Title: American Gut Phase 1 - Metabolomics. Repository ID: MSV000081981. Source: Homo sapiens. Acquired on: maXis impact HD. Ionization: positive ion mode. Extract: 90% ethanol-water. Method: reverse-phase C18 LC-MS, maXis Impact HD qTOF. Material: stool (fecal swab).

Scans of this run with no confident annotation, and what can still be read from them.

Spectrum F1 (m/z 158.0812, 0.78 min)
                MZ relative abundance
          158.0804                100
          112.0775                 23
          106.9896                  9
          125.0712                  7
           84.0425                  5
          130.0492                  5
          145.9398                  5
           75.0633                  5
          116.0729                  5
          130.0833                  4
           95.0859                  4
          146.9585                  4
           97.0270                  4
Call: Ion C7H12NO3+, likely [M+H]+ of C7H11NO3; structure open.

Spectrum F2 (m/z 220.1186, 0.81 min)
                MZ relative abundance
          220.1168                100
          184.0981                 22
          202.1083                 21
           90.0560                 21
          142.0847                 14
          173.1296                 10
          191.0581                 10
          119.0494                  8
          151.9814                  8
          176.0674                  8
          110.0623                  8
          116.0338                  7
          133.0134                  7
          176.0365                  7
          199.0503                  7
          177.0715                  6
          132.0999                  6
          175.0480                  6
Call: Ion formula C9H18NO5+; adduct and structure open. A better scan would help confirm this.

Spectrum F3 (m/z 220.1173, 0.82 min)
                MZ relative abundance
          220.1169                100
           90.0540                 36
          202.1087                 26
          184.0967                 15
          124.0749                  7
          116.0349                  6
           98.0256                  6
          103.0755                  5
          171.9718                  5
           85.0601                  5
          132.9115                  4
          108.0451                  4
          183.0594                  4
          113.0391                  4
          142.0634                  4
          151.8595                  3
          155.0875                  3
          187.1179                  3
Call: [M+H]+ of C9H17NO5, probably pantothenic acid, CC(C)(CO)C(O)C(=O)NCCC(=O)O. Class: Organooxygen compounds. A better scan would help confirm this.
Annotated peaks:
  m/z 220.1169 C9H18NO5+ (precursor)
  m/z 184.0967 C9H14NO3+ (2 H2O lost)
  m/z 124.0749 C7H10NO+ (C2H8O4 lost)
  m/z 116.0349 C4H6NO3+
  m/z 113.0391 C9H5+
  m/z 108.0451 C6H6NO+
  m/z 103.0755 C5H11O2+
  m/z 90.0540 C3H8NO2+
Structure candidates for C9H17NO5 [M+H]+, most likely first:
  pantothenic acid, CC(C)(CO)C(O)C(=O)NCCC(=O)O (86%)
  something else (14%)

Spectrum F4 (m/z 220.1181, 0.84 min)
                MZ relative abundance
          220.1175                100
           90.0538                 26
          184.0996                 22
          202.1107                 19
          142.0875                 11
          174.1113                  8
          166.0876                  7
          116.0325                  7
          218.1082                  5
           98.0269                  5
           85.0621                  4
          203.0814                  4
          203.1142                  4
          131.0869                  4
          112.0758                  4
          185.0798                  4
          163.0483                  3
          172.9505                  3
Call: [M+H]+ of C9H17NO5; best candidate, uncertain: pantothenic acid, CC(C)(CO)C(O)C(=O)NCCC(=O)O.

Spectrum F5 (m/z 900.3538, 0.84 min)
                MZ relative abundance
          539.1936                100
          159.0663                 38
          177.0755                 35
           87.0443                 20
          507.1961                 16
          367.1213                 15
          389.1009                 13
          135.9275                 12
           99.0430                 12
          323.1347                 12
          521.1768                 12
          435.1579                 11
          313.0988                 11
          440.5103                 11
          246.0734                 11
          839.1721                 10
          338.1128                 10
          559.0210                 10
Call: Fragments with one fitting formula: 159.0663 C8H7N4+, 87.0443 C4H7O2+. Formula: undetermined. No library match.

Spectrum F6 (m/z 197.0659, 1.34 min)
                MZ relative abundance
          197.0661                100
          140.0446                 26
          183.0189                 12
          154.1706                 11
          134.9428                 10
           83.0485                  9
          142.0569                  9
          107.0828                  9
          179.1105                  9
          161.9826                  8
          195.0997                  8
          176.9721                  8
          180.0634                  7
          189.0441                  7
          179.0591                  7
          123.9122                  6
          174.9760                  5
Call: Ion formula C7H9N4O3+; adduct and structure open. A better scan would help confirm this.

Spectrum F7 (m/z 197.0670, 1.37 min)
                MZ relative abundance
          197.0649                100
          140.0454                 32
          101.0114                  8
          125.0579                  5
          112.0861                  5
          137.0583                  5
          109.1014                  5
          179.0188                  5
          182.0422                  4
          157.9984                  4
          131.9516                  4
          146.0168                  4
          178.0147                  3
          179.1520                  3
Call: Fragments with one fitting formula: 140.0454 C5H6N3O2+. Ranked ion formulas (unconfirmed): C7H9N4O3+ 0.13. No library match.

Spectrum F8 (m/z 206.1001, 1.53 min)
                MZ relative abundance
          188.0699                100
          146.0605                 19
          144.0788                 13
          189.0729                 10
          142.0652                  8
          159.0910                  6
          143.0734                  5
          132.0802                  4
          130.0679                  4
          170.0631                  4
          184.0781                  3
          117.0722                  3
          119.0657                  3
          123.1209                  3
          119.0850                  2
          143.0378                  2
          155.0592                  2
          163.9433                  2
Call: Formula: undetermined. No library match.

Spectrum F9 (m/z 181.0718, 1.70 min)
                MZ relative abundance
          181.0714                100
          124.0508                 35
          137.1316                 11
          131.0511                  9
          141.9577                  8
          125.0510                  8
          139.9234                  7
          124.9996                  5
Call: [M+H]+ of C7H8N4O2; best candidate, uncertain: Theophylline, Cn1c(=O)c2[nH]cnc2n(C)c1=O.

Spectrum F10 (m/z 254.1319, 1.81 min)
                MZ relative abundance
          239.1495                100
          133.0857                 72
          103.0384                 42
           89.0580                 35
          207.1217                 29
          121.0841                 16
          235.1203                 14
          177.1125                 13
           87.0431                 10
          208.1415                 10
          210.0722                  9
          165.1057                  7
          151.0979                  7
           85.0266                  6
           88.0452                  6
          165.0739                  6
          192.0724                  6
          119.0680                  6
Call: Formula: undetermined. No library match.

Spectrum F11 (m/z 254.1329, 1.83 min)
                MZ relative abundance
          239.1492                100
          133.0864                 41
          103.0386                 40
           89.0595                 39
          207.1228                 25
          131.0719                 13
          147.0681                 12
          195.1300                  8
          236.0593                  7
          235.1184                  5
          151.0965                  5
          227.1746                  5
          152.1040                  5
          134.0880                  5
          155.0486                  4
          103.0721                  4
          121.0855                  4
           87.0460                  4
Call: Fragments with one fitting formula: 151.0965 C6H15O4+, 103.0386 C4H7O3+, 89.0595 C4H9O2+. Formula: undetermined. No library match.

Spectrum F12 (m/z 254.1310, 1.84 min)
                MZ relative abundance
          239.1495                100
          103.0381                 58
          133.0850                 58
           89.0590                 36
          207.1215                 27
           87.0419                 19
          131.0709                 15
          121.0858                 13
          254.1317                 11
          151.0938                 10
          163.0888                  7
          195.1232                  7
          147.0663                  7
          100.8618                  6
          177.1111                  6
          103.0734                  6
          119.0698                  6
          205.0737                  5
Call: Formula: undetermined. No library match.

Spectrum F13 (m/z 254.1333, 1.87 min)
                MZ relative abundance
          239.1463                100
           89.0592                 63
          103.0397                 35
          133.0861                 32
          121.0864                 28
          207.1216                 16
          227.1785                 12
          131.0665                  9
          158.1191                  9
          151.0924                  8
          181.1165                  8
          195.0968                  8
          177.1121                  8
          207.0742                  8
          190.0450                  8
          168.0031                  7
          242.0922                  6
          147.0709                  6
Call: Fragments with one fitting formula: 121.0864 C5H13O3+, 89.0592 C4H9O2+. Formula: undetermined. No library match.

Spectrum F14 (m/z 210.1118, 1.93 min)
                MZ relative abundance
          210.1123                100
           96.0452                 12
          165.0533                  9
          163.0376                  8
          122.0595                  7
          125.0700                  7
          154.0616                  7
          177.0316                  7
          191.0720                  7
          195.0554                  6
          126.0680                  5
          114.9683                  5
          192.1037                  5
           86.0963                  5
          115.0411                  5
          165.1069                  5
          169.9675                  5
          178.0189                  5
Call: Best ion formula, uncertain: C11H16NO3+. A better scan would help confirm this.

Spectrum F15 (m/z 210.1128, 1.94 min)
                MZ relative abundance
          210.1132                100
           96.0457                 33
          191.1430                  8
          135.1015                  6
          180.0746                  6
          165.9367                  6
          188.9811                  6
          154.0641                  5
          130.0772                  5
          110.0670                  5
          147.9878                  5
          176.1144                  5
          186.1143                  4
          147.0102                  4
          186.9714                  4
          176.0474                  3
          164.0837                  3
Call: Best ion formula, uncertain: C11H16NO3+. A better scan would help confirm this.
